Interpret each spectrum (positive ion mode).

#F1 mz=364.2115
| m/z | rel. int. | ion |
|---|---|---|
| 70.0652 | 1 | C4H8N+ |
| 120.0807 | 1 | C8H10N+ |
| 124.1120 | 2 | C8H14N+ |
| 194.1179 | 4 | C11H16NO2+ |
| 196.0970 | 1 | C10H14NO3+ |
| 221.0559 | 1 |  |
| 277.1182 | 1 |  |
| 300.1232 | 1 |  |
| 314.1748 | 1 | C19H24NO3+ |
| 318.0982 | 1 |  |
| 318.1343 | 2 |  |
| 319.1288 | 1 |  |
| 332.1292 | 2 |  |
| 332.1619 | 1 | C19H24O5+• |
| 332.1854 | 8 | C19H26NO4+ |
| 346.0929 | 2 |  |
| 346.1303 | 3 |  |
| 346.1401 | 2 |  |
| 346.1666 | 2 |  |
| 346.2021 | 2 | C20H28NO4+ |
| 347.1237 | 1 |  |
| 364.2115 | 100 | precursor |
Result: Ion formula probably C20H30NO5+. Estimated probability 0.58. It comes off at 8.1 min.

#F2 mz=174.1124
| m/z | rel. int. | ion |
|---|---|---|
| 69.0700 | 3 |  |
| 79.0543 | 4 | C6H7+ |
| 93.0700 | 19 | C7H9+ |
| 97.0649 | 25 | C6H9O+ |
| 110.1045 | 3 |  |
| 111.0805 | 26 | C7H11O+ |
| 114.0551 | 4 |  |
| 114.0914 | 4 |  |
| 121.0649 | 5 | C8H9O+ |
| 138.0633 | 2 |  |
| 139.0755 | 74 | C8H11O2+ |
| 142.0864 | 4 |  |
| 146.0601 | 100 |  |
| 156.1102 | 2 |  |
| 157.0860 | 74 | C8H13O3+ |
Result: Likely formula C8H12O3 ([M+NH4]+, ion C8H16NO3+). Estimated probability 0.94. It comes off at 8.0 min.

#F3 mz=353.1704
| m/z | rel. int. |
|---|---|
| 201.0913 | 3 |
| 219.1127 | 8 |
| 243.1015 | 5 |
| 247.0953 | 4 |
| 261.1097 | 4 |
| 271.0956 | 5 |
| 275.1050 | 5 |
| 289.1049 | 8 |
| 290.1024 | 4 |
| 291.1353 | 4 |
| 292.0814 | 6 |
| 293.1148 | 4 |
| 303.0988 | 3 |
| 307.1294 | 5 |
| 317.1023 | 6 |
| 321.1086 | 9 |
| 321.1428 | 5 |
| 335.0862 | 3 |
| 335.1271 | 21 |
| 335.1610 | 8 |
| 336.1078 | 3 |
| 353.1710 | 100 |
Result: Ion formula probably C17H25N2O6+. This ion alone may not settle the call. It comes off at 8.0 min.

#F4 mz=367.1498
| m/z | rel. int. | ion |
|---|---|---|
| 173.0961 | 5 | C12H13O+ |
| 201.0914 | 6 | C13H13O2+ |
| 215.1072 | 7 | C14H15O2+ |
| 229.0866 | 6 | C14H13O3+ |
| 231.1023 | 5 | C14H15O3+ |
| 257.0807 | 5 | C15H13O4+ |
| 257.1170 | 5 | C16H17O3+ |
| 285.1120 | 6 |  |
| 303.0830 | 8 |  |
| 303.1200 | 8 |  |
| 317.1152 | 9 |  |
| 321.0937 | 9 |  |
| 331.0814 | 5 |  |
| 331.1176 | 9 |  |
| 335.0878 | 5 |  |
| 335.1236 | 20 | C16H19N2O6+ |
| 349.0916 | 11 |  |
| 349.1007 | 9 |  |
| 349.1386 | 28 | C17H21N2O6+ |
| 349.1766 | 7 |  |
| 350.1215 | 5 |  |
| 367.1498 | 100 | precursor |
Result: Ion formula probably C17H23N2O7+. This ion alone may not settle the call. Estimated probability 0.50. It comes off at 8.0 min.

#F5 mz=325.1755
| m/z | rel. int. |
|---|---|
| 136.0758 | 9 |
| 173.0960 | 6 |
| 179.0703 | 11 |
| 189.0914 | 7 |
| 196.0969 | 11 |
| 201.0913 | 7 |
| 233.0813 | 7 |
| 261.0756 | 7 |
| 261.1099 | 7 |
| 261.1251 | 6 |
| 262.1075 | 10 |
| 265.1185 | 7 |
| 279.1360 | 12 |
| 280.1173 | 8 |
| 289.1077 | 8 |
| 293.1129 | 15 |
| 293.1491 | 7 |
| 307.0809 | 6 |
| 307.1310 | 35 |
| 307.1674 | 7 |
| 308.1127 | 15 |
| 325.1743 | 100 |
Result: Likely calcium adduct ion: CaC10H29N4O5+. Estimated probability 0.58. It comes off at 8.1 min.

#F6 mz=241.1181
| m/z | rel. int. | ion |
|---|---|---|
| 70.0652 | 27 | C4H8N+ |
| 84.0444 | 22 | C4H6NO+ |
| 130.0863 | 73 | C6H12NO2+ |
| 142.0863 | 19 | C7H12NO2+ |
| 149.0963 | 8 | C10H13O+ |
| 164.0707 | 12 | C9H10NO2+ |
| 167.0814 | 13 | C8H11N2O2+ |
| 177.0911 | 14 |  |
| 181.0490 | 9 | C9H9O4+ |
| 181.0857 | 11 | C10H13O3+ |
| 181.0967 | 40 | C9H13N2O2+ |
| 182.0813 | 33 | C9H12NO3+ |
| 192.0654 | 15 | C10H10NO3+ |
| 195.0656 | 11 | C10H11O4+ |
| 195.1010 | 10 |  |
| 195.1127 | 10 | C10H15N2O2+ |
| 196.0970 | 17 | C10H14NO3+ |
| 209.0921 | 100 | C10H13N2O3+ |
| 223.0957 | 15 |  |
| 223.1073 | 18 | C11H15N2O3+ |
| 224.0918 | 22 | C11H14NO4+ |
| 241.1180 | 100 | precursor |
Result: Likely formula C11H16N2O4 ([M+H]+, ion C11H17N2O4+). Likely class: Carboxylic acids and derivatives. Estimated probability 0.80. It comes off at 8.1 min.

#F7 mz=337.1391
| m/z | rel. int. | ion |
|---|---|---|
| 161.1077 | 2 | C10H13N2+ |
| 201.0909 | 1 | C13H13O2+ |
| 247.1442 | 3 | C14H19N2O2+ |
| 259.1083 | 1 | C14H15N2O3+ |
| 261.1239 | 3 | C14H17N2O3+ |
| 263.1032 | 1 | C13H15N2O4+ |
| 273.0758 | 1 | C15H13O5+ |
| 273.1103 | 2 |  |
| 275.1394 | 5 | C15H19N2O3+ |
| 277.1193 | 2 | C14H17N2O4+ |
| 287.1027 | 2 | C15H15N2O4+ |
| 287.1390 | 2 |  |
| 291.1369 | 2 |  |
| 293.1495 | 2 | C15H21N2O4+ |
| 301.1208 | 3 |  |
| 305.1133 | 10 | C15H17N2O5+ |
| 305.1505 | 1 |  |
| 319.0930 | 2 |  |
| 319.1307 | 11 |  |
| 319.1648 | 3 |  |
| 320.1103 | 2 |  |
| 337.1396 | 100 | precursor |
Result: The ion is C16H21N2O6+. Estimated probability 1.00. It comes off at 8.1 min.

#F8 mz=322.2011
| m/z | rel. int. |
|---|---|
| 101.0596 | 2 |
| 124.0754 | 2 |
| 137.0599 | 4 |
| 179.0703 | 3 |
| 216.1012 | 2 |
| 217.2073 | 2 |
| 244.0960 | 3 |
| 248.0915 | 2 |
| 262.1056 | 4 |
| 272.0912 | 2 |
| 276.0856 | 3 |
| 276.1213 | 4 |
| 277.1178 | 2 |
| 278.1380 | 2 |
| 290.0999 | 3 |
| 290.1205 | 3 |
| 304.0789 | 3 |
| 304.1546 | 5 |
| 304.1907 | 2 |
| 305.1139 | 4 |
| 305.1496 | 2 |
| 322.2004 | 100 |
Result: Ion formula probably C18H28NO4+. This ion alone may not settle the call. It comes off at 8.0 min.

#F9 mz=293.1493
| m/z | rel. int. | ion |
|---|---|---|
| 130.0864 | 2 | C6H12NO2+ |
| 136.0760 | 2 | C8H10NO+ |
| 187.0749 | 2 | C12H11O2+ |
| 201.0906 | 2 | C13H13O2+ |
| 206.1178 | 7 | C12H16NO2+ |
| 217.0967 | 3 | C12H13N2O2+ |
| 229.0858 | 2 | C14H13O3+ |
| 231.1127 | 7 | C13H15N2O2+ |
| 233.0919 | 2 | C12H13N2O3+ |
| 233.1285 | 3 | C13H17N2O2+ |
| 243.1132 | 2 | C14H15N2O2+ |
| 247.0952 | 3 |  |
| 247.1078 | 4 | C13H15N2O3+ |
| 247.1444 | 4 | C14H19N2O2+ |
| 248.1287 | 2 | C14H18NO3+ |
| 249.1593 | 2 | C14H21N2O2+ |
| 261.0863 | 3 |  |
| 261.1230 | 4 | C14H17N2O3+ |
| 275.1031 | 14 |  |
| 275.1392 | 18 | C15H19N2O3+ |
| 276.1231 | 4 | C15H18NO4+ |
| 293.1492 | 100 | precursor |
Result: Likely formula C15H20N2O4 ([M+H]+, ion C15H21N2O4+). Estimated probability 0.78. It comes off at 8.1 min.
Ranked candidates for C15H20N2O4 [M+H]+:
Epiderstatin, CC1CC(C)C(O)=NC1=CC(=O)CC1CC(=O)N=C(O)C1: 37%
Bripiodionen, CC(C)C1OC(=C2C(=O)C(CC(N)=O)N=C2O)C=CC1C: 10%
none of these: 53%

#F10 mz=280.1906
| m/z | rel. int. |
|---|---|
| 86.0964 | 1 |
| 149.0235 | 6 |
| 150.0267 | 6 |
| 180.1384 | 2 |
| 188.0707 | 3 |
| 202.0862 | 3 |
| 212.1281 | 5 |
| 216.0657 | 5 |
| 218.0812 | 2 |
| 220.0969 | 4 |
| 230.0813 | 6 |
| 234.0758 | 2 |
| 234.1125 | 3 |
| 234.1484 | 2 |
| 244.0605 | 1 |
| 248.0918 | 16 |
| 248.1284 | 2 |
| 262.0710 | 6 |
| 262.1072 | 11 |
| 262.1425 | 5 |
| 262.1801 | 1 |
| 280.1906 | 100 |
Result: Ion formula probably C16H26NO3+. The call may need more than this one scan. It comes off at 8.0 min.

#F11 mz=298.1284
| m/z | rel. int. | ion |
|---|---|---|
| 180.1021 | 6 | C10H14NO2+ |
| 192.1018 | 9 | C11H14NO2+ |
| 206.0810 | 7 | C11H12NO3+ |
| 207.1019 | 6 | C12H15O3+ |
| 208.1333 | 7 | C12H18NO2+ |
| 220.0970 | 9 | C12H14NO3+ |
| 224.1281 | 15 | C12H18NO3+ |
| 234.1118 | 11 | C13H16NO3+ |
| 238.1071 | 11 | C12H16NO4+ |
| 248.0554 | 8 |  |
| 248.0923 | 7 | C13H14NO4+ |
| 252.0851 | 11 |  |
| 252.1225 | 20 | C13H18NO4+ |
| 252.1588 | 9 |  |
| 262.0714 | 6 |  |
| 262.1060 | 10 |  |
| 266.1010 | 10 |  |
| 280.0811 | 27 |  |
| 280.1172 | 33 | C14H18NO5+ |
| 280.1531 | 12 |  |
| 280.1902 | 12 |  |
| 298.1285 | 100 | precursor |
Result: Likely formula C14H19NO6 ([M+H]+, ion C14H20NO6+). Estimated probability 0.82. It comes off at 8.1 min.

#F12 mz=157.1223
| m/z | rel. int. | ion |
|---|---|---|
| 55.0545 | 4 | C4H7+ |
| 67.0544 | 2 |  |
| 69.0700 | 16 | C5H9+ |
| 79.0543 | 22 | C6H7+ |
| 81.0699 | 4 |  |
| 83.0491 | 3 |  |
| 83.0856 | 3 |  |
| 91.0543 | 2 |  |
| 93.0700 | 57 | C7H9+ |
| 95.0492 | 3 |  |
| 95.0856 | 8 | C7H11+ |
| 97.0649 | 71 | C6H9O+ |
| 97.1013 | 6 | C7H13+ |
| 111.0440 | 3 |  |
| 111.0805 | 54 | C7H11O+ |
| 111.1169 | 4 | C8H15+ |
| 121.0649 | 21 |  |
| 121.1012 | 6 | C9H13+ |
| 125.0599 | 3 |  |
| 139.0755 | 100 |  |
| 139.1118 | 9 | C9H15O+ |
| 157.1223 | 3 | precursor |
Result: Likely formula C9H16O2 ([M+H]+, ion C9H17O2+). Estimated probability 0.98. It comes off at 8.0 min.

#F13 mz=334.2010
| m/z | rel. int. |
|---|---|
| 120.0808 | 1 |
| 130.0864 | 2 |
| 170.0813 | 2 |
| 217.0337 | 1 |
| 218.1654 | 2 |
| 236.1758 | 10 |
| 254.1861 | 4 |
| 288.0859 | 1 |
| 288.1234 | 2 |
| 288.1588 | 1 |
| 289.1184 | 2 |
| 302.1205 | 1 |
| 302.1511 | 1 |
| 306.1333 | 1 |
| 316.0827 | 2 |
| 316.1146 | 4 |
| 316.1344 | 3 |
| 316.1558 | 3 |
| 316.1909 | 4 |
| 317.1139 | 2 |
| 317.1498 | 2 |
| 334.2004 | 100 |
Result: Ion formula probably C19H28NO4+. This scan alone may not settle the call. It comes off at 8.1 min.

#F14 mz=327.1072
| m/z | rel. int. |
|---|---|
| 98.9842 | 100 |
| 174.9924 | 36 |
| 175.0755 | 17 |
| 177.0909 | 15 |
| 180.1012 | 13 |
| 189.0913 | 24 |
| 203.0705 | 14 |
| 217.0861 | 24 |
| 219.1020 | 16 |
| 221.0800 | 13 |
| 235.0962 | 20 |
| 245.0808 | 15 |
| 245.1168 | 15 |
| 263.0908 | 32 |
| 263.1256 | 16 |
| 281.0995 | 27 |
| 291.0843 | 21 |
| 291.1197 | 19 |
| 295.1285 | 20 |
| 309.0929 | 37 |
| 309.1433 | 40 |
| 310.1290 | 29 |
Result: Mass differences fit CH2O2 + H2O to 263.0908. No confident formula. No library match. It comes off at 8.0 min.

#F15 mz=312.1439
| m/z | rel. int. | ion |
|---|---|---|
| 88.0394 | 8 | C3H6NO2+ |
| 206.0813 | 7 | C11H12NO3+ |
| 220.0963 | 8 | C12H14NO3+ |
| 234.0761 | 6 | C12H12NO4+ |
| 234.1118 | 8 | C13H16NO3+ |
| 238.1069 | 8 | C12H16NO4+ |
| 248.0901 | 9 |  |
| 248.1273 | 8 | C14H18NO3+ |
| 250.1077 | 6 | C13H16NO4+ |
| 252.0865 | 11 | C12H14NO5+ |
| 252.1227 | 15 | C13H18NO4+ |
| 266.1022 | 16 | C13H16NO5+ |
| 266.1382 | 12 | C14H20NO4+ |
| 276.0862 | 9 |  |
| 276.1224 | 8 | C15H18NO4+ |
| 280.0813 | 7 |  |
| 280.1156 | 11 |  |
| 294.0969 | 33 |  |
| 294.1329 | 28 | C15H20NO5+ |
| 294.1685 | 10 |  |
| 295.1297 | 10 |  |
| 312.1440 | 100 | precursor |
Result: Likely formula C15H21NO6 ([M+H]+, ion C15H22NO6+). Estimated probability 0.90. It comes off at 8.1 min.
Ranked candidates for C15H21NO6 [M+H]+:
Domoic acid, CC(=CC=CC(C)C(=O)O)C1CNC(C(=O)O)C1CC(=O)O: 40%
none of these: 60%

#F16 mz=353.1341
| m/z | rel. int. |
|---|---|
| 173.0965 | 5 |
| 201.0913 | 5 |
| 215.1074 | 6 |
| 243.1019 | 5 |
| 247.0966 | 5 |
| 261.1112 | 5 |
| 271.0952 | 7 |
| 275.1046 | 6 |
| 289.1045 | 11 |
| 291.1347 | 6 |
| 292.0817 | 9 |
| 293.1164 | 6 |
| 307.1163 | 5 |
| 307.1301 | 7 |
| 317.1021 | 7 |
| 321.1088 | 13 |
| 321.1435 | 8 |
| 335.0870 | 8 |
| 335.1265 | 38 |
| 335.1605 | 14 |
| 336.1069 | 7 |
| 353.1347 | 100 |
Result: Ion formula probably C16H21N2O7+. The call may need more than this one scan. It comes off at 8.0 min.

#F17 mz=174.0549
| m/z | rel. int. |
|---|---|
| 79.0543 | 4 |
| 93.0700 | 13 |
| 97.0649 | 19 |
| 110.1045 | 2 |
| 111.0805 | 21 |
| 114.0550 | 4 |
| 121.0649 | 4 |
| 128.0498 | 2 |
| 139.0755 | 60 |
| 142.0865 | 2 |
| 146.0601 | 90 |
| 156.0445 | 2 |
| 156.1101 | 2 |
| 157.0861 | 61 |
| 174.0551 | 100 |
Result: Tentatively 2-quinolinecarboxylic acid, O=C(O)c1ccc2ccccc2n1 or a related isomer (C10H7NO2, [M+H]+). It comes off at 8.0 min.

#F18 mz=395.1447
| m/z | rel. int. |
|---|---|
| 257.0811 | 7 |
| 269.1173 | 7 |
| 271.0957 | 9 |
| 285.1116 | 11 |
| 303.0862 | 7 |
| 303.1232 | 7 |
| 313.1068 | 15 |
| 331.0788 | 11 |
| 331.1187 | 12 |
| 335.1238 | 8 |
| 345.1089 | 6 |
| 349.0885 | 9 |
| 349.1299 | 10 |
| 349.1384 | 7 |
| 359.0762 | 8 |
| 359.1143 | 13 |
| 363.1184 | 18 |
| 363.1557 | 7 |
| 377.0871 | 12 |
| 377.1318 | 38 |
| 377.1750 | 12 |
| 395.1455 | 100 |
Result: Reads as metal adduct ion. Estimated probability 0.67. It comes off at 8.1 min.

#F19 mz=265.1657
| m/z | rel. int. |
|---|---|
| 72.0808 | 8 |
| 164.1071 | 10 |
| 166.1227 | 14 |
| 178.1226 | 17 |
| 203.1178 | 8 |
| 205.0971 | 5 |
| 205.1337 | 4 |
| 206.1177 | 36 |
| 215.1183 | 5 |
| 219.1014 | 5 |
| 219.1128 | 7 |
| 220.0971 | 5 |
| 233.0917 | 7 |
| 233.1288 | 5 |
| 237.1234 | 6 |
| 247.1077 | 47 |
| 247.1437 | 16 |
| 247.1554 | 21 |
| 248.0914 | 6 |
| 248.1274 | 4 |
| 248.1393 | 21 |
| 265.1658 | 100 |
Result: Mass differences fit NH3 to 248.1393, H2O to 247.1554. Fragments with one fitting formula: 166.1227 C10H16NO+, 164.1071 C10H14NO+, 72.0808 C4H10N+. No confident formula. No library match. It comes off at 8.1 min.

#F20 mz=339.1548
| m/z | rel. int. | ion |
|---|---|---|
| 84.0445 | 7 | C4H6NO+ |
| 136.0759 | 26 | C8H10NO+ |
| 137.0599 | 13 | C8H9O2+ |
| 144.0656 | 6 | C6H10NO3+ |
| 179.0703 | 36 | C10H11O3+ |
| 196.0969 | 33 | C10H14NO3+ |
| 201.0910 | 5 | C13H13O2+ |
| 203.1071 | 5 | C13H15O2+ |
| 229.0864 | 6 | C14H13O3+ |
| 231.1015 | 5 | C14H15O3+ |
| 247.0959 | 6 | C14H15O4+ |
| 275.0895 | 7 |  |
| 279.1339 | 5 | C14H19N2O4+ |
| 293.1018 | 8 | C15H17O6+ |
| 303.0845 | 6 |  |
| 303.1344 | 7 | C16H19N2O4+ |
| 307.1289 | 12 | C15H19N2O5+ |
| 321.0941 | 5 |  |
| 321.1089 | 10 |  |
| 321.1460 | 26 |  |
| 322.1278 | 9 | C16H20NO6+ |
| 339.1552 | 100 | precursor |
Result: Likely formula C16H22N2O6 ([M+H]+, ion C16H23N2O6+). Estimated probability 0.77. It comes off at 8.1 min.

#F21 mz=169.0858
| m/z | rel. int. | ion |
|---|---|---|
| 67.0544 | 8 | C5H7+ |
| 81.0699 | 31 | C6H9+ |
| 93.0700 | 22 | C7H9+ |
| 95.0492 | 8 | C6H7O+ |
| 95.0856 | 26 | C7H11+ |
| 105.0699 | 10 | C8H9+ |
| 107.0856 | 100 | C8H11+ |
| 109.0285 | 8 | C6H5O2+ |
| 109.0648 | 55 | C7H9O+ |
| 109.1012 | 34 |  |
| 111.0441 | 7 | C6H7O2+ |
| 111.0805 | 7 | C7H11O+ |
| 123.0805 | 32 | C8H11O+ |
| 123.1168 | 48 |  |
| 127.0755 | 7 | C7H11O2+ |
| 133.1012 | 20 |  |
| 137.0234 | 24 |  |
| 141.0547 | 8 | C7H9O3+ |
| 151.0502 | 7 |  |
| 151.0755 | 21 | C9H11O2+ |
| 151.1118 | 56 |  |
| 169.0860 | 47 | precursor |
Result: Likely formula C9H12O3 ([M+H]+, ion C9H13O3+). Estimated probability 0.76. It comes off at 8.1 min.

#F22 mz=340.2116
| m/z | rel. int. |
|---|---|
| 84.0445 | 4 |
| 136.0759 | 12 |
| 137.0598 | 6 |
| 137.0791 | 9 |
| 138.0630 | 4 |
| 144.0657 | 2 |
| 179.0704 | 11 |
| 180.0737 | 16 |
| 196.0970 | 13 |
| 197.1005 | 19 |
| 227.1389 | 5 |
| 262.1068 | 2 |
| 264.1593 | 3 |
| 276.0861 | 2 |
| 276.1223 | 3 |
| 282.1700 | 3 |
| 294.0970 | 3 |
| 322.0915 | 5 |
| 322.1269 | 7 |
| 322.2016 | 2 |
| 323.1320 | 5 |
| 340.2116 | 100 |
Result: Ion formula probably C18H30NO5+. This scan alone may not settle the call. It comes off at 8.0 min.

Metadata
Source given for the study: environmental samples
Study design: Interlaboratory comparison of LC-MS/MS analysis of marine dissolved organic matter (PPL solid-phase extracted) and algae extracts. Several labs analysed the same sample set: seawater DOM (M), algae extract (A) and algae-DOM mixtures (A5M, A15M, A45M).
This injection: extract: PPL solid-phase extraction; method: laboratory 24; material: algae extract 15% in marine DOM
Title: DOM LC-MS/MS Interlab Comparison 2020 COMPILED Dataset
